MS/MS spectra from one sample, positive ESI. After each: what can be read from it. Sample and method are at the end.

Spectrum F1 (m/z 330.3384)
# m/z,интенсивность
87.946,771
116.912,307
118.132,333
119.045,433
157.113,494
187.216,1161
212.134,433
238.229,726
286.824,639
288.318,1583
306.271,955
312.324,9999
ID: Tentative composition C20H44NO2+. Observed at 23.2 min.

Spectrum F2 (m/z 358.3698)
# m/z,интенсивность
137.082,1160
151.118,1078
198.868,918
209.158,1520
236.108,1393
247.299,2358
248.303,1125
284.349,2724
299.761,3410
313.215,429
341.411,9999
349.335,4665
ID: Tentative composition C22H48NO2+. Some main peaks are unassigned, so the spectrum may be mixed. Observed at 23.2 min.

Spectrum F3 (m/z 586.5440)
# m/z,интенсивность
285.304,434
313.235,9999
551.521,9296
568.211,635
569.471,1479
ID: The ion is C35H72NO5+. A better scan would help confirm this. Some main peaks are unassigned, so the spectrum may be mixed. Observed at 23.4 min.

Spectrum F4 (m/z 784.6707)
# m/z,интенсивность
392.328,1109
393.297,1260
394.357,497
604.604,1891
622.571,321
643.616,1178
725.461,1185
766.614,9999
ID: Tentative composition C46H90NO8+. Some main peaks are unassigned, so the spectrum may be mixed. Observed at 23.7 min.

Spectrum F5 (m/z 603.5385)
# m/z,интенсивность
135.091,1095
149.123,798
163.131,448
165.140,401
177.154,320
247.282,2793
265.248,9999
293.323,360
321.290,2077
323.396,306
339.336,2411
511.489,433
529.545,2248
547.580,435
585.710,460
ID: The ion is C39H71O4+. A better scan would help confirm this. Some main peaks are unassigned, so the spectrum may be mixed. Observed at 23.5 min.

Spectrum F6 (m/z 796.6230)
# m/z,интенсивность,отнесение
146.983,6894,C2H5NaO4P+
591.575,5156,C39H75O3+
613.557,2588,C39H74NaO3+
737.550,9999,C41H79NaO7P+ (loss of C3H9N)
796.618,1120,C44H88NNaO7P+ precursor
ID: Tentative composition C44H88NNaO7P+. Class: Glycerophospholipids. Observed at 23.2 min.

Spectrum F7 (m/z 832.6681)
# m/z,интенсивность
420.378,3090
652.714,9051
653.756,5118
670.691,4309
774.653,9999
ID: Tentative composition C48H91NNaO8+. This ion alone may not settle the call. Observed at 23.6 min.

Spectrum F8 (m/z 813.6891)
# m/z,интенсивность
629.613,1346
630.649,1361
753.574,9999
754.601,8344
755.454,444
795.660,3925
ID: Tentative composition C47H94N2O6P+. A better scan would help confirm this. Some main peaks are unassigned, so the spectrum may be mixed. Observed at 23.4 min.

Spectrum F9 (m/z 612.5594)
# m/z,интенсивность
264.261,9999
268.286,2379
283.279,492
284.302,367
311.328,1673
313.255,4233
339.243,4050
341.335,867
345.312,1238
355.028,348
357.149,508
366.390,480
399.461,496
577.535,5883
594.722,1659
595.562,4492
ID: Tentative composition C37H74NO5+. Some main peaks are unassigned, so the spectrum may be mixed. Observed at 23.6 min.

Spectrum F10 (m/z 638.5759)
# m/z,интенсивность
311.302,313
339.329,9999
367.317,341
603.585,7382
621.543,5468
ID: The ion is C39H76NO5+. A better scan would help confirm this. Some main peaks are unassigned, so the spectrum may be mixed. Observed at 23.5 min.

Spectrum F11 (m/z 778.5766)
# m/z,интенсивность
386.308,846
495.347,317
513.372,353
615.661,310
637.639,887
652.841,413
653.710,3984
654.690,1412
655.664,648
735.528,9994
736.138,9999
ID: Tentative composition C43H82NNaO7P+. A better scan would help confirm this. Some main peaks are unassigned, so the spectrum may be mixed. Observed at 23.4 min.

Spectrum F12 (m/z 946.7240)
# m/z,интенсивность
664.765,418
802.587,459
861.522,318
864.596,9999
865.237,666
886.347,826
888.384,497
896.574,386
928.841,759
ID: Tentative composition C52H100NO13+. A better scan would help confirm this. Some main peaks are unassigned, so the spectrum may be mixed. Observed at 23.3 min.

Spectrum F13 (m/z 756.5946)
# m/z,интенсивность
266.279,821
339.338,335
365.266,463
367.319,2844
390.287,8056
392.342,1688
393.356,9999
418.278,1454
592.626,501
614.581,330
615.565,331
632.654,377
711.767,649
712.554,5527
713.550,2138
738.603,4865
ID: Tentative composition C43H83NO7P+. Observed at 23.3 min.

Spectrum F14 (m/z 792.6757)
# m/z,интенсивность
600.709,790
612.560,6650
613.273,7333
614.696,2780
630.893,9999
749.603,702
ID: The ion is C48H90NO7+. A better scan would help confirm this. Some main peaks are unassigned, so the spectrum may be mixed. Observed at 23.7 min.

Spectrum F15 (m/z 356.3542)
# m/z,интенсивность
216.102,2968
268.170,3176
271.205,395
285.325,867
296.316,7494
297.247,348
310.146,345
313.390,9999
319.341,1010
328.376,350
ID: Tentative composition C22H46NO2+. Some main peaks are unassigned, so the spectrum may be mixed. Observed at 23.7 min.

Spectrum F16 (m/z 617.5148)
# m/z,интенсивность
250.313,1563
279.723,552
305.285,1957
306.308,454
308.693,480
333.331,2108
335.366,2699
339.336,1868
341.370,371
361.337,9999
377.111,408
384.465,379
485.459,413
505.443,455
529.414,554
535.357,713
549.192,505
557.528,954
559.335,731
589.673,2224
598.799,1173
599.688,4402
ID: Tentative composition C37H70NaO5+. This ion alone may not settle the call. Observed at 23.6 min.

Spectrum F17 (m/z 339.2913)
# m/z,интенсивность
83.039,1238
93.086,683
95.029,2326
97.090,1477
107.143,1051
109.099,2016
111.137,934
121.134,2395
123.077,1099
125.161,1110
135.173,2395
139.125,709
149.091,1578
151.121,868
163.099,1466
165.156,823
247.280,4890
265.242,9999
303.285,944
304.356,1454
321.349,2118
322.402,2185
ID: The ion is C21H39O3+. A better scan would help confirm this. Some main peaks are unassigned, so the spectrum may be mixed. Observed at 23.6 min.

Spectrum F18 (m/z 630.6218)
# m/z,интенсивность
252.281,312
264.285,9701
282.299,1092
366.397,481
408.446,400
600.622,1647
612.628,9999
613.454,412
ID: The ion is C42H80NO2+. A better scan would help confirm this. Some main peaks are unassigned, so the spectrum may be mixed. Observed at 23.7 min.

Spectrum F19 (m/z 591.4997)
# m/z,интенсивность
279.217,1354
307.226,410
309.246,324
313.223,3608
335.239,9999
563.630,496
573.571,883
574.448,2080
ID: The ion is C35H68NaO5+. This ion alone may not settle the call. Observed at 23.4 min.

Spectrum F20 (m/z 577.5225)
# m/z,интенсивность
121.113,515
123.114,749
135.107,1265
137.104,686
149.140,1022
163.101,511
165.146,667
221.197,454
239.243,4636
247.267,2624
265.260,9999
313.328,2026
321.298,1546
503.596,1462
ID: Tentative composition C37H69O4+. A better scan would help confirm this. Some main peaks are unassigned, so the spectrum may be mixed. Observed at 23.4 min.

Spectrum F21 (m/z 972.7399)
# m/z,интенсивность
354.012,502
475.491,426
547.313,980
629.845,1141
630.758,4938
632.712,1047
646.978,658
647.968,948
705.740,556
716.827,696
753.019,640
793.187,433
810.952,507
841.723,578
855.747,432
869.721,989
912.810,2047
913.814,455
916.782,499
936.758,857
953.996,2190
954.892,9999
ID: Tentative composition C54H102NO13+. A better scan would help confirm this. Observed at 23.2 min.

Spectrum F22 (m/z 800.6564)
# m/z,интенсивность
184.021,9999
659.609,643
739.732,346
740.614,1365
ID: Tentative composition C46H91NO7P+. A better scan would help confirm this. Some main peaks are unassigned, so the spectrum may be mixed. Observed at 23.2 min.

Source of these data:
Organism or sample type: Homo sapiens
Mass spectrometer: LTQ Orbitrap Velos
Run details: time: 48 h; strain: HEK293T; material: cells; treatment: viral protein NSP12 plasmid
Study: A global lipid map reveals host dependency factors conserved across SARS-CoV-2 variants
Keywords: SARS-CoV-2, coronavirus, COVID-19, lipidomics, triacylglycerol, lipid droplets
